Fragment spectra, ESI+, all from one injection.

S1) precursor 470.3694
80.9213; 0.02 | 98.0600; 0.01 | 196.7766; 0.02 | 206.9896; 0.07 | 207.0017; 0.03 | 209.1649; 0.05 [C12H21N2O+] | 228.1581; 0.02 | 239.7657; 0.01 | 270.1338; 0.02 | 322.2487; 0.21 [C18H32N3O2+] | 340.2585; 0.04 [C18H34N3O3+] | 435.3323; 0.89 [C24H43N4O3+ (loss of H2O + NH3)] | 441.2583; 0.02 | 453.3432; 1.00 [C24H45N4O4+ (loss of NH3)]
Best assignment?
[M+NH4]+ of C24H44N4O4; best candidate, uncertain: O=C1CCCCCNC(=O)CCCCCNC(=O)CCCCCNC(=O)CCCCCN1. Elutes at 781 s.
Structure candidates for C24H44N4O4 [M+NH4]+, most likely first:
O=C1CCCCCNC(=O)CCCCCNC(=O)CCCCCNC(=O)CCCCCN1 (60%)
something else (40%)

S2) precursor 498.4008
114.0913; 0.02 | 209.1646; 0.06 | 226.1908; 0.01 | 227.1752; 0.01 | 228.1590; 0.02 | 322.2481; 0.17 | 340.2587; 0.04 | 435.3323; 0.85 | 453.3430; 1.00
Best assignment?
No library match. No formula scored well. Neutral losses: C2H7N to 453.3430. Elutes at 781 s.

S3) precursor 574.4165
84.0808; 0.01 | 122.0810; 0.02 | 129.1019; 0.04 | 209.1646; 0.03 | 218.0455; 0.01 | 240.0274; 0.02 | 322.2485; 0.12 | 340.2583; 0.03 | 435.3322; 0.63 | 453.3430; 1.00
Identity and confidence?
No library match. No formula scored well. Elutes at 782 s.

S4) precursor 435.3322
96.0808; 0.03 [C6H10N+] | 113.1072; 0.03 | 114.0913; 0.43 [C6H12NO+] | 208.1807; 0.05 [C12H22N3+] | 209.1647; 0.40 [C12H21N2O+] | 210.1488; 0.04 [C12H20NO2+] | 218.0455; 0.04 | 226.1912; 0.23 [C12H24N3O+] | 228.1590; 0.02 | 240.0274; 0.09 | 321.2643; 0.07 [C18H33N4O+] | 322.2483; 0.78 [C18H32N3O2+] | 339.2747; 0.13 [C18H35N4O2+ (loss of C6H8O)] | 435.3323; 1.00 [C24H43N4O3+ (precursor)]
Identity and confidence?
Ion formula probably C24H43N4O3+. Elutes at 784 s.

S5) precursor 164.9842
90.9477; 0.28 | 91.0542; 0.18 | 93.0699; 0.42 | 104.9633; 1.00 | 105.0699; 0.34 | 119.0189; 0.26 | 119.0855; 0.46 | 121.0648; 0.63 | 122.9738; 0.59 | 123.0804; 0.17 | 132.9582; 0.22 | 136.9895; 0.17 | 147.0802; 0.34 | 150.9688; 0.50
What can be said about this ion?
Reads as iron adduct ion (FeC3H9O4+). Elutes at 784 s.

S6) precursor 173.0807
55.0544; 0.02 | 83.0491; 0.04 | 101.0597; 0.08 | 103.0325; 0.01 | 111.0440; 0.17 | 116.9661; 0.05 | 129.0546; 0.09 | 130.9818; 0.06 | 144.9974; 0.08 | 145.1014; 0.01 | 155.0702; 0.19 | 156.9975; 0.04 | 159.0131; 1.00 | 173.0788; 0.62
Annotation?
The ion is C8H13O4+. Possibly formed in the source. Elutes at 785 s.

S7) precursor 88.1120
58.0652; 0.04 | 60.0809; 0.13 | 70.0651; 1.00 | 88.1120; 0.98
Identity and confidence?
Likely formula C5H13N ([M+H]+, ion C5H14N+). Elutes at 785 s.

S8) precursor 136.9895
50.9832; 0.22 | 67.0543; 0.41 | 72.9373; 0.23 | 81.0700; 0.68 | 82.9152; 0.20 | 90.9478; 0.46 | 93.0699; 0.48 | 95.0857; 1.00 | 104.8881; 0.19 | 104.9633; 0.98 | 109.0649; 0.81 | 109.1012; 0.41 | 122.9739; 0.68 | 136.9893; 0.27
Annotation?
Reads as iron adduct ion (FeC2H9O3+). Elutes at 786 s.

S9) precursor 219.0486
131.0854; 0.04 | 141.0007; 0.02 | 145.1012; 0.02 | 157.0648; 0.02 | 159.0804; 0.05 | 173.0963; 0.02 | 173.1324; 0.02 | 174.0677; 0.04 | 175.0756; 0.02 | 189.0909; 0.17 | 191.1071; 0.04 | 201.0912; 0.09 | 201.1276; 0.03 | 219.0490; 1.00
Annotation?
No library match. No formula scored well. Neutral losses: C6H6 to 141.0007. Low-mass fragments fit 131.0854 C10H11+. Elutes at 786 s.

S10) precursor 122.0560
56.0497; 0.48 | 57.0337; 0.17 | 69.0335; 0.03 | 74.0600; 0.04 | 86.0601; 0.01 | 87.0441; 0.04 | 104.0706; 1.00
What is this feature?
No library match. No formula scored well. Low-mass fragments fit 57.0337 C3H5O+, 56.0497 C3H6N+. Elutes at 786 s.

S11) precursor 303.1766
114.0549; 0.05 [C5H8NO2+] | 140.0707; 0.07 [C7H10NO2+] | 162.0554; 0.05 | 165.0886; 0.23 [C6H9N6+] | 195.0992; 0.22 [C9H13N3O2+•] | 257.1532; 0.07 | 258.1125; 0.05 | 261.1229; 0.05 | 271.1515; 0.06 [C10H19N6O3+ (loss of CH4O)] | 275.1238; 0.05 | 285.1480; 0.10 | 285.1850; 0.07 | 286.1072; 0.05 | 303.1771; 1.00 [C11H23N6O4+ (precursor)]
Annotation?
Ion formula probably C11H23N6O4+. Elutes at 788 s.

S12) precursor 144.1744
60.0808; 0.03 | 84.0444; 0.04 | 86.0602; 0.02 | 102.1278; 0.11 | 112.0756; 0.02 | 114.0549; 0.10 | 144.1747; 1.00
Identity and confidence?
[M+H]+ of C9H21N, probably Tripropylamine, CCCN(CCC)CCC. Elutes at 788 s.

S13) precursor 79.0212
61.0108; 0.19 [C2H5S+ (loss of H2O)] | 62.0186; 0.04 | 62.9900; 0.02 | 63.9978; 0.54 | 79.0212; 1.00 [C2H7OS+ (precursor)]
Best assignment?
C2H6OS, seen as [M+H]+; assigned to Dimethyl sulfoxide, C[S+](C)[O-]. Elutes at 789 s.
Structure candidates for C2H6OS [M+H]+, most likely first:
Dimethyl sulfoxide, C[S+](C)[O-] (90%)
something else (10%)

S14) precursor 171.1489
57.0700; 0.04 [C4H9+] | 69.0698; 0.02 [C5H9+] | 72.0444; 0.16 [C3H6NO+ (loss of C6H13N)] | 73.0284; 0.03 | 83.0855; 0.05 [C6H11+ (loss of C3H8N2O)] | 87.0440; 0.03 | 89.0709; 0.42 [C3H9N2O+ (loss of C6H10)] | 107.0855; 0.02 [C8H11+ (loss of CH8N2O)] | 111.0803; 0.03 [C7H11O+ (loss of C2H8N2)] | 115.0389; 0.02 | 125.0960; 0.05 [C8H13O+ (loss of CH6N2)] | 153.0910; 0.05 | 157.0177; 0.16 | 171.1490; 1.00 [C9H19N2O+ (precursor)]
Which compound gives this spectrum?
[M+H]+ of C9H18N2O; a weak lead is 3-Cyclohexyl-1,1-dimethylurea, CN(C)C(=O)NC1CCCCC1 or something close to it. Elutes at 789 s.
Structure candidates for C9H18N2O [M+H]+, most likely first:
3-Cyclohexyl-1,1-dimethylurea, CN(C)C(=O)NC1CCCCC1 (29%)
something else (71%)

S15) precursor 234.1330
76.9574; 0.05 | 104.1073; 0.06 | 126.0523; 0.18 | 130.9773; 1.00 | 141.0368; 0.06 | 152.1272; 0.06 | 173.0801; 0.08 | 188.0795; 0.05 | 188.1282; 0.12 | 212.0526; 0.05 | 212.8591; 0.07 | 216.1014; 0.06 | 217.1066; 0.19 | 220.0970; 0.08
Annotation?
Ion formula probably C10H20NO5+. A better scan would help confirm this. Elutes at 790 s.

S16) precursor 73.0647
53.0023; 0.03 | 53.0387; 0.03 | 55.0544; 1.00 [C4H7+ (loss of H2O)] | 55.4439; 0.01 | 57.0338; 0.01 | 58.0415; 0.02 | 73.0648; 0.66 [C4H9O+ (precursor)]
What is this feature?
Likely formula C4H8O ([M+H]+, ion C4H9O+). Likely class: Organooxygen compounds. Elutes at 791 s.
Structure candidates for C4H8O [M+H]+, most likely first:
Butanone, CCC(C)=O (47%)
2-methylpropanal, CC(C)C=O (11%)
something else (42%)

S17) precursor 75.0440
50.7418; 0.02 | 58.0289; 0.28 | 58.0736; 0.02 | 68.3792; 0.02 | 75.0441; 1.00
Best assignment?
Likely formula C3H6O2 ([M+H]+, ion C3H7O2+). Elutes at 791 s.

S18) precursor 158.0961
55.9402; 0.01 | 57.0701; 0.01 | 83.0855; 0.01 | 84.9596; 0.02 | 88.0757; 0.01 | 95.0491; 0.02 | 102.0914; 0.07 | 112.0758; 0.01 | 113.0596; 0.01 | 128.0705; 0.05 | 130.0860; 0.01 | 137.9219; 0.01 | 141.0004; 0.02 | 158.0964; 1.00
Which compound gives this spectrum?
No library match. No formula scored well. Low-mass fragments fit 57.0701 C4H9+. Elutes at 791 s.

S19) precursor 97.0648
55.0181; 0.06 [C3H3O+ (loss of C3H6)] | 55.0544; 0.03 [C4H7+ (loss of C2H2O)] | 63.0291; 0.01 | 67.0542; 0.05 [C5H7+ (loss of CH2O)] | 69.0335; 0.02 [C4H5O+ (loss of C2H4)] | 69.0447; 0.09 | 69.0700; 0.09 [C5H9+ (loss of CO)] | 79.0542; 0.13 [C6H7+ (loss of H2O)] | 80.8971; 0.01 | 97.0648; 1.00 [C6H9O+ (precursor)]
Annotation?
Likely formula C6H8O ([M+H]+, ion C6H9O+). Elutes at 793 s.
Structure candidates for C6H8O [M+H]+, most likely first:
2-cyclohexen-1-one, O=C1C=CCCC1 (25%)
3-methyl-2-cyclopenten-1-one, CC1=CC(=O)CC1 (11%)
CC1=CCCC1=O (6%)
something else (58%)

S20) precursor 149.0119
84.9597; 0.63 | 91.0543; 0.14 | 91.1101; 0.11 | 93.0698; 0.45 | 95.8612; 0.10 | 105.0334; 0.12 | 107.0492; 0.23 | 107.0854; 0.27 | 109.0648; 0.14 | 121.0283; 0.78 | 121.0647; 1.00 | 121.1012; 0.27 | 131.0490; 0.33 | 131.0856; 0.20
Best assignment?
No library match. No formula scored well. Elutes at 794 s.

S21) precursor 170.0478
70.0651; 0.08 [C4H8N+ (loss of H4O4S)] | 81.0699; 0.01 | 85.0647; 0.01 | 95.0859; 0.01 | 108.0076; 0.01 | 108.0113; 0.08 [C2H6NO2S+ (loss of C2H6O2)] | 110.0601; 0.02 | 112.0759; 0.02 | 134.0268; 0.02 [C4H8NO2S+ (loss of 2 H2O)] | 138.0914; 0.03 | 140.1069; 0.01 | 152.0375; 0.58 [C4H10NO3S+ (loss of H2O)] | 159.0133; 0.01 | 170.0481; 1.00 [C4H12NO4S+ (precursor)]
Identity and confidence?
[M+H]+ of C4H11NO4S; best candidate, uncertain: 2-(2-hydroxyethylamino)ethanesulfonic acid, O=S(=O)(O)CCNCCO. Likely class: Organic sulfonic acids and derivatives. A better scan would help confirm this. Elutes at 794 s.
Structure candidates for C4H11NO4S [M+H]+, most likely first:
2-(2-hydroxyethylamino)ethanesulfonic acid, O=S(=O)(O)CCNCCO (70%)
something else (30%)

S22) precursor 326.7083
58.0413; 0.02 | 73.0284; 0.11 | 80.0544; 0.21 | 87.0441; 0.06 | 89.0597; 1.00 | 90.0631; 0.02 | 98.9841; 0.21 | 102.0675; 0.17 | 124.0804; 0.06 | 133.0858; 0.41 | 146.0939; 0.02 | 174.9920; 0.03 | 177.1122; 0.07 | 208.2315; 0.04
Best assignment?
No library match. No formula scored well. Low-mass fragments fit 89.0597 C4H9O2+, 87.0441 C4H7O2+, 73.0284 C3H5O2+. Elutes at 795 s.

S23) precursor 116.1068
56.0496; 0.49 [C3H6N+ (loss of C3H8O)] | 57.0700; 0.05 [C4H9+ (loss of C2H5NO)] | 60.0445; 0.34 [C2H6NO+ (loss of C4H8)] | 70.0651; 0.14 [C4H8N+ (loss of C2H6O)] | 71.0492; 0.20 [C4H7O+ (loss of C2H7N)] | 72.0806; 0.05 [C4H10N+ (loss of C2H4O)] | 74.0599; 0.04 | 74.0965; 0.14 [C4H12N+ (loss of C2H2O)] | 74.0984; 0.03 | 84.0443; 1.00 | 88.0756; 0.48 [C4H10NO+ (loss of C2H4)] | 98.0598; 0.05 | 99.0440; 0.14 | 116.1069; 0.55 [C6H14NO+ (precursor)]
What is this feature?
The ion is C6H14NO+. Elutes at 797 s.

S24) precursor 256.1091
68.9512; 0.01 | 92.9993; 0.01 | 104.8568; 0.01 | 133.0664; 0.01 | 152.9589; 0.08 | 166.0414; 0.05 [C9H9ClN+ (loss of C4H10O2)] | 167.0257; 0.02 | 167.0496; 0.05 | 178.9247; 0.01 | 184.0522; 0.08 [C9H11ClNO+ (loss of C4H8O)] | 220.9253; 0.01 | 230.0621; 0.01 | 238.0988; 1.00 [C13H17ClNO+ (loss of H2O)] | 256.1088; 0.03 [C13H19ClNO2+ (precursor)]
What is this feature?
[M+H]+ of C13H18ClNO2; best candidate, uncertain: Radafaxine, CC1NC(C)(C)COC1(O)c1cccc(Cl)c1. Elutes at 797 s.
Structure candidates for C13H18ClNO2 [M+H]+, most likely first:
Radafaxine, CC1NC(C)(C)COC1(O)c1cccc(Cl)c1 (58%)
hydroxybupropion, CC(NC(C)(C)CO)C(=O)c1cccc(Cl)c1 (28%)
something else (14%)

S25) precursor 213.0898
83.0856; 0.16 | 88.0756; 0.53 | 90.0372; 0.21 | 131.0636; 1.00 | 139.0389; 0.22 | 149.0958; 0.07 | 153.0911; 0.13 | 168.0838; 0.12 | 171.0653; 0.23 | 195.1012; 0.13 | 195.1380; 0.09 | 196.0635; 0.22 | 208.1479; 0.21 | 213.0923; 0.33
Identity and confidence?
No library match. Tentative formulas, best first: C6H17N2O4S+, score 0.62. Top candidate: [M+H]+ of C6H16N2O4S. Under C6H17N2O4S+: main product ions: 196.0635 C6H14NO4S+, 131.0636 C5H11N2S+, 90.0372 C3H8NS+, 88.0756 C4H10NO+, 83.0856 C6H11+. Neutral losses: NH3 to 196.0635. Elutes at 799 s.

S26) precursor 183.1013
81.0698; 0.09 [C6H9+] | 89.0596; 0.28 [C4H9O2+ (loss of C6H6O)] | 93.0698; 0.23 [C7H9+ (loss of C3H6O3)] | 95.0492; 0.16 [C6H7O+ (loss of C4H8O2)] | 95.0854; 0.14 [C7H11+ (loss of C3H4O3)] | 98.9841; 0.94 | 99.0439; 0.13 [C5H7O2+ (loss of C5H8O)] | 121.0646; 1.00 [C8H9O+ (loss of C2H6O2)] | 123.0803; 0.26 [C8H11O+ (loss of C2H4O2)] | 127.0154; 0.79 | 137.0959; 0.17 [C9H13O+ (loss of CH2O2)] | 155.0466; 0.34 | 165.0910; 0.29 [C10H13O2+ (loss of H2O)] | 183.1010; 0.45 [C10H15O3+ (precursor)]
Best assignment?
Likely formula C10H14O3 ([M+H]+, ion C10H15O3+). Elutes at 800 s.

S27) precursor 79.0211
61.0107; 0.19 [C2H5S+ (loss of H2O)] | 62.0185; 0.04 | 62.9899; 0.02 | 63.9978; 0.54 | 79.0211; 1.00 [C2H7OS+ (precursor)]
Which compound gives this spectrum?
C2H6OS, seen as [M+H]+; assigned to Dimethyl sulfoxide, C[S+](C)[O-]. Elutes at 800 s.
Structure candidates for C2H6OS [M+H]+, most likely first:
Dimethyl sulfoxide, C[S+](C)[O-] (90%)
something else (10%)

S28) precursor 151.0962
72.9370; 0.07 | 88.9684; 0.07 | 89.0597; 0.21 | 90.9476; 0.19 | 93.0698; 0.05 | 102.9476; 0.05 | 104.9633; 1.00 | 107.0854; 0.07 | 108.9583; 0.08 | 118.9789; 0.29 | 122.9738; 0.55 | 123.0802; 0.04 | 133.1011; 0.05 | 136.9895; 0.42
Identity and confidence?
Likely formula C6H14O4 ([M+H]+, ion C6H15O4+). Much of the strong signal is not assigned to this ion. Elutes at 801 s.

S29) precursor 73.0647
53.0024; 0.03 | 53.0388; 0.04 | 55.0544; 1.00 [C4H7+ (loss of H2O)] | 58.0415; 0.04 | 73.0647; 0.68 [C4H9O+ (precursor)]
Annotation?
Likely formula C4H8O ([M+H]+, ion C4H9O+). Likely class: Organooxygen compounds. Elutes at 801 s.
Structure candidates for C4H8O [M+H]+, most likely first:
Butanone, CCC(C)=O (47%)
2-methylpropanal, CC(C)C=O (11%)
something else (42%)

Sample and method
Mass spectrometer: Q Exactive HF
Setting: river, Luxembourg monitoring
Material: river surface water
Extract: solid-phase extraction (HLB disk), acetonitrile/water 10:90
Method: LC-HRMS Q Exactive HF, positive mode
Dataset: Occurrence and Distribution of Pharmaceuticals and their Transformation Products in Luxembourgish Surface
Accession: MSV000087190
